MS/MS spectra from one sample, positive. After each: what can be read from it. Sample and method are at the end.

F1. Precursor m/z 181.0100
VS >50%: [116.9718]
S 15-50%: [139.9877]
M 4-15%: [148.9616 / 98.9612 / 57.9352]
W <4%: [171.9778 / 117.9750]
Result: Reads as inorganic or metal-containing ion. Estimated probability 0.80. Retention 804 s.

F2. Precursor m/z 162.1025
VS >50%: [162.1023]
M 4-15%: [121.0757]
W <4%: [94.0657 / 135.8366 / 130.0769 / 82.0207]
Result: Composition C9H12N3+; not identified further. Retention 822 s.

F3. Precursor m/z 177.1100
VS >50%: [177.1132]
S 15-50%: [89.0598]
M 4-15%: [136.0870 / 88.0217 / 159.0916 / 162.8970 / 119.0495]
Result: Possibly a dimer of the ion at 89.0598. Retention 822 s.

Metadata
MS platform: Q Exactive
Run type: blank
Method: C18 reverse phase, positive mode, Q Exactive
Dataset: ONR Primary - Stool
Keywords: sleep, GNPS, ONR, Stool, Metabolomics
